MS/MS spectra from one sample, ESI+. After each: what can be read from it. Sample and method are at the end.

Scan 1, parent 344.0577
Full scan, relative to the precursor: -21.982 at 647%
124.0378 6 "C4H7NNaO2+"
152.0322 58 "C5H7NNaO3+ (C6H8O7 lost)"
153.0347 2
165.0546 3
169.0120 3
170.0419 100
171.0454 4
197.0047 6
202.9749 4
215.0155 85
216.0211 3
225.9670 5
226.9756 6
238.9739 21
240.9909 5
244.9856 5
256.9852 5
268.9868 5
284.0384 5 "C9H11NNaO8+ (C2H4O2 lost)"
317.0081 3
326.0458 3
344.0580 66 "C11H15NNaO10+ (precursor)"
Annotation: Best ion formula, uncertain: C11H15NNaO10+. This ion alone may not settle the call. Observed at 128 s. Collision energy 30.

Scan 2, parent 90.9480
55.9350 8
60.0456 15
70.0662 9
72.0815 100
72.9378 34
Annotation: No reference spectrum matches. No confident formula. Mass differences fit H2O to 72.9378. Observed at 128 s. Collision energy 30.

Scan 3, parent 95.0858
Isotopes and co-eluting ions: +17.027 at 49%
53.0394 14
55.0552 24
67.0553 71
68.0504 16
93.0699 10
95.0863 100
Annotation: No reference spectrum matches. No confident formula. Mass differences fit C2H4 to 67.0553, C3H6 to 53.0394. Small ions: 93.0699 C7H9+. Observed at 129 s. Collision energy 30.

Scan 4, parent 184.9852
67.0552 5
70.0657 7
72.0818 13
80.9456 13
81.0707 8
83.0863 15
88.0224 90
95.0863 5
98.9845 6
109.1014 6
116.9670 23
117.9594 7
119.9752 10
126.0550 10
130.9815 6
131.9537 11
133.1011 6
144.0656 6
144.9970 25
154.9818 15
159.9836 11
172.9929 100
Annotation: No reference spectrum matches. No confident formula. The spectrum may be mixed. Observed at 130 s. Collision energy 30.

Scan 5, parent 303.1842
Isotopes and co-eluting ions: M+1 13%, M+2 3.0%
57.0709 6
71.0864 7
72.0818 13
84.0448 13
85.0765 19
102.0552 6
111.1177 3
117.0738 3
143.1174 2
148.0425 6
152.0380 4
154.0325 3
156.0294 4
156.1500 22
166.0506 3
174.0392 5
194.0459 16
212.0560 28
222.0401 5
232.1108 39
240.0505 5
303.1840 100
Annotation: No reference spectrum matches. No confident formula. Small ions: 156.1500 C8H18N3+, 111.1177 C8H15+, 102.0552 C4H8NO2+, 85.0765 C4H9N2+, 84.0448 C4H6NO+, 71.0864 C5H11+. Observed at 130 s. Collision energy 30.

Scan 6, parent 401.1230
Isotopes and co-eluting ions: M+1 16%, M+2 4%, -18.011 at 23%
88.0222 5 "C3H6NS+"
97.0292 100 "C5H5O2+"
98.0322 2
99.0443 4
132.0112 1
134.0278 15 "C4H8NO2S+"
136.0625 68 "C5H6N5+"
137.0667 2
150.0221 8 "C4H8NO3S+"
157.0313 1
164.0576 2
204.0688 2
250.0935 1
266.0694 7 "C9H16NO6S+ (C5H5N5 lost)"
300.0746 3
401.1275 3 "C14H21N6O6S+ (precursor)"
Annotation: Tentatively Nc1ncnc2c1ncn2C1OC(CS(=O)CCC(N)C(=O)O)C(O)C1O (C14H20N6O6S, [M+H]+). Class: 5'-deoxyribonucleosides. Observed at 134 s. Collision energy 30.
Structure candidates for C14H20N6O6S [M+H]+, most likely first: Nc1ncnc2c1ncn2C1OC(CS(=O)CCC(N)C(=O)O)C(O)C1O: 64%; other: 36%

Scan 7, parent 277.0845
57.0709 7 "C4H9+"
58.0031 4
67.9988 4
74.0064 9 "C2H4NS+"
84.0448 22 "C4H6NO+ (C6H11NO4S lost)"
102.0553 7 "C4H8NO2+ (C6H9NO3S lost)"
110.9878 5
130.0494 27 "C5H8NO3+ (C5H9NO2S lost)"
131.8373 5
202.8735 6
203.0480 24
221.1174 8
231.0438 30 "C8H11N2O4S+ (C2H6O lost)"
235.1694 33
249.0543 15 "C8H13N2O5S+ (C2H4 lost)"
277.0857 100 "C10H17N2O5S+ (precursor)"
Annotation: Best ion formula, uncertain: C10H17N2O5S+. This ion alone may not settle the call. Observed at 134 s. Collision energy 30.

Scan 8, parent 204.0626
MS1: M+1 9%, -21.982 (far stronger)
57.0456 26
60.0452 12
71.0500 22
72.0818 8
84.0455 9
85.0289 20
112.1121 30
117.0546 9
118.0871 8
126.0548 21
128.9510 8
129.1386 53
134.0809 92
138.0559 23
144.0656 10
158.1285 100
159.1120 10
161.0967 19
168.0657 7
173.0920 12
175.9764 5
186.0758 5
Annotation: Ion formula C9H11NNaO3+; adduct and structure open. This ion alone may not settle the call. Observed at 135 s. Collision energy 30.

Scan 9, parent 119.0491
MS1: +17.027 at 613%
55.0552 1
55.9354 1
56.0503 6
56.9433 9
58.0660 1
65.0395 4
72.0818 12
72.9380 5
73.0852 1
74.0609 12
74.9534 5
86.0970 3
88.9323 1
90.9482 9
91.0544 100 "C7H7+ (CO lost)"
92.0581 4
102.0553 3
119.0496 55 "C8H7O+ (precursor)"
Annotation: Best ion formula, uncertain: C8H7O+. Observed at 136 s. Collision energy 30.
Structure candidates for C8H8O2 [M+H-H2O]+, most likely first: Phenylacetic acid, O=C(O)Cc1ccccc1: 30%; other: 70%

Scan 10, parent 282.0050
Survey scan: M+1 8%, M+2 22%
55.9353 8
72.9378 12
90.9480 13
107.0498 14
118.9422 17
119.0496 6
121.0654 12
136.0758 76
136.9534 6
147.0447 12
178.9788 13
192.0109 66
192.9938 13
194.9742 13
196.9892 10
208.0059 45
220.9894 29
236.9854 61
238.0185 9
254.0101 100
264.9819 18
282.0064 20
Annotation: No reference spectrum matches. No confident formula. Mass differences fit CH3NO to 236.9854, C2H2O3 to 208.0059. Observed at 139 s. Collision energy 30.

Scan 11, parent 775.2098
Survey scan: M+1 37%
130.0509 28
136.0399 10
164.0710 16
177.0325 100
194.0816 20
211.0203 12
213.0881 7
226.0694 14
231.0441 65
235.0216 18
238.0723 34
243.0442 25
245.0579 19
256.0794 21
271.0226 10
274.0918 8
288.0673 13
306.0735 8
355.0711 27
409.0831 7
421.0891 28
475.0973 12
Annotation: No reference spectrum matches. No confident formula. Small ions: 130.0509 C5H8NO3+. Observed at 139 s. Collision energy 30.

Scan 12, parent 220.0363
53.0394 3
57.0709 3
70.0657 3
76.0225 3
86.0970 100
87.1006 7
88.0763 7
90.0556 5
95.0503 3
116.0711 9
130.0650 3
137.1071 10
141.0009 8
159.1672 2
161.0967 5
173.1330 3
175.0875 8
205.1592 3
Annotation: C9H11KNO3+; most likely C9H11NO3 as [M+K]+. No structure assigned. Much of the strong signal is not assigned to this ion. Observed at 139 s. Collision energy 30.

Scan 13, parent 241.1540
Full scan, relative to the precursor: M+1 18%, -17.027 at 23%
57.0709 1 "C4H9+ (C8H12N2O3 lost)"
69.0707 2 "C5H9+ (C7H12N2O3 lost)"
71.0499 1 "C4H7O+ (C8H14N2O2 lost)"
81.0707 1 "C6H9+ (C6H12N2O3 lost)"
83.0862 1 "C6H11+ (C6H10N2O3 lost)"
84.0447 3 "C4H6NO+ (C8H15NO2 lost)"
95.0863 2 "C7H11+ (C5H10N2O3 lost)"
121.1011 1 "C9H13+ (C3H8N2O3 lost)"
223.1679 1
241.1542 100 "C12H21N2O3+ (precursor)"
Annotation: Tentatively Tetrabarbital, CCCC(CC)C1(CC)C(=O)NC(=O)NC1=O (C12H20N2O3, [M+H]+). Class: Diazines. Observed at 140 s. Collision energy 30.
Structure candidates for C12H20N2O3 [M+H]+, most likely first: Tetrabarbital, CCCC(CC)C1(CC)C(=O)NC(=O)NC1=O: 68%; Hexethal, CCCCCCC1(CC)C(=O)N=C(O)NC1=O: 4%; other: 28%

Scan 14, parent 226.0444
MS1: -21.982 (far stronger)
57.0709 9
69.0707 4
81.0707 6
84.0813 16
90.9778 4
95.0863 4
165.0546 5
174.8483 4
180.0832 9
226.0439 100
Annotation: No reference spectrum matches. No confident formula. Observed at 141 s. Collision energy 30.

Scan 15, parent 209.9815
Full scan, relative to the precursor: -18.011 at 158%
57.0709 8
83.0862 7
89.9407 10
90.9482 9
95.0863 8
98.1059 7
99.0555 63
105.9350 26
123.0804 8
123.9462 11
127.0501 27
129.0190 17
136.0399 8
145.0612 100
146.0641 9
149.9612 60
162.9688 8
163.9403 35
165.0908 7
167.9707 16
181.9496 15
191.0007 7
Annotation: Reads as inorganic or metal-containing ion. A better scan would help confirm this. Observed at 141 s. Collision energy 30.

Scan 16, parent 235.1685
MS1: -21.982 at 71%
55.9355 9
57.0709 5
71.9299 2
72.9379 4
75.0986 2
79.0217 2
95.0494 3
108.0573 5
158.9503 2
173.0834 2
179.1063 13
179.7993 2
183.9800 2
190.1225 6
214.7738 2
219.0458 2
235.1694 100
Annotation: Best ion formula, uncertain: C15H23O2+. Observed at 141 s. Collision energy 30.

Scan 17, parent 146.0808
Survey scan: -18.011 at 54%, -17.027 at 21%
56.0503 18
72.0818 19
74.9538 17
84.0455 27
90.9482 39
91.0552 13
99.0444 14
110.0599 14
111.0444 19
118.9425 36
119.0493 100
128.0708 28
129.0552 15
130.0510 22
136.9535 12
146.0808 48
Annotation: C6H12NO3+; most likely C6H11NO3 as [M+H]+. No structure assigned. Observed at 142 s. Collision energy 30.

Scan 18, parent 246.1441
57.0709 11 "C4H9+ (C6H11N3O4 lost)"
62.9908 10
72.0818 9 "C4H10N+ (C6H10N2O4 lost)"
79.0430 7
83.0611 15 "C4H7N2+ (C6H13NO4 lost)"
84.0455 12 "C4H6NO+ (C6H14N2O3 lost)"
86.0969 78 "C5H12N+ (C5H8N2O4 lost)"
100.0760 15 "C5H10NO+ (C5H10N2O3 lost)"
113.0352 14 "C4H5N2O2+ (C6H15NO2 lost)"
118.0871 34 "C5H12NO2+ (C5H8N2O2 lost)"
137.0645 8
142.0902 8
182.1290 11 "C9H16N3O+ (CH2O2 + H2O lost)"
183.1120 100
213.9225 13
228.1346 98 "C10H18N3O3+ (H2O lost)"
229.1192 40 "C10H17N2O4+ (NH3 lost)"
Annotation: C10H20N3O4+; most likely C10H19N3O4 as [M+H]+. No structure assigned. Class: Carboxylic acids and derivatives. Observed at 143 s. Collision energy 30.
Structure candidates for C10H19N3O4 [M+H]+, most likely first: Glutaminyl-Valine, CC(C)C(NC(=O)C(N)CCC(N)=O)C(=O)O: 45%; other: 55%

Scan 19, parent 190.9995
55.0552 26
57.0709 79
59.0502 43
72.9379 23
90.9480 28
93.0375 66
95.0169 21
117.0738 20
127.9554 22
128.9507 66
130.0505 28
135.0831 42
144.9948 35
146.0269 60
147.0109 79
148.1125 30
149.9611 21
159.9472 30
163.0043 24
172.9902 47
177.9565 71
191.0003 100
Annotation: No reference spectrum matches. No confident formula. Mass differences fit H2O to 172.9902, CO2 to 147.0109, CH2O2 to 144.9948. Observed at 143 s. Collision energy 30.

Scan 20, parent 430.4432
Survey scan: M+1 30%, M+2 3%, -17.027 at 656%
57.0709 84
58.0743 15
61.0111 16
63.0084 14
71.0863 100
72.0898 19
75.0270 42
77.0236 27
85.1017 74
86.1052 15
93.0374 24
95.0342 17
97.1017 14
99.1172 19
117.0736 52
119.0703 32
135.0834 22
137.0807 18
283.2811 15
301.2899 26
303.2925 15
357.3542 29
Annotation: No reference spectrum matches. No confident formula. Small ions: 119.0703 C5H11O3+, 99.1172 C7H15+, 97.1017 C7H13+, 85.1017 C6H13+, 77.0236 C2H5O3+, 71.0863 C5H11+. Observed at 143 s. Collision energy 30.

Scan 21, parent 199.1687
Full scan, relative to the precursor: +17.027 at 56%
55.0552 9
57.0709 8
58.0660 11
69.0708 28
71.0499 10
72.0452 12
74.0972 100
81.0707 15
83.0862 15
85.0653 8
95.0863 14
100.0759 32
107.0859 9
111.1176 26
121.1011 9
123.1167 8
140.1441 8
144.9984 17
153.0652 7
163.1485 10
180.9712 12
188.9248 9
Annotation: C12H23O2+; most likely C12H22O2 as [M+H]+. No structure assigned. Observed at 144 s. Collision energy 30.

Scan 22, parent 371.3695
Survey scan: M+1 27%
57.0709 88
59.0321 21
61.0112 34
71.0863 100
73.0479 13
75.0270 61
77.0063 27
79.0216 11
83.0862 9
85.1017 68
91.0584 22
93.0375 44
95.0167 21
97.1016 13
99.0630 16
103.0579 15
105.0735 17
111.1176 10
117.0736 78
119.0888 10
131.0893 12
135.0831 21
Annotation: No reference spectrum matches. No confident formula. Small ions: 111.1176 C8H15+, 97.1016 C7H13+, 85.1017 C6H13+, 83.0862 C6H11+, 71.0863 C5H11+. Observed at 145 s. Collision energy 30.

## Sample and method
Organism: Homo sapiens
MS platform: Agilent 6545 QTOF
Preparation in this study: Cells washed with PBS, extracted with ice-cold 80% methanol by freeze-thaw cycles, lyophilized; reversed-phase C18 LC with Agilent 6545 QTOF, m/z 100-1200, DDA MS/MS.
Run details: material: breast cancer cells; extract: 80% methanol; genotype: KDM2B knockdown (shKDM2B); strain: MDA-MB-231; chromatography: Reversed phase; Agilent InfityLab Poroshell 120 SB-C18 (100 x 2.1mm, 2.7um)
Study: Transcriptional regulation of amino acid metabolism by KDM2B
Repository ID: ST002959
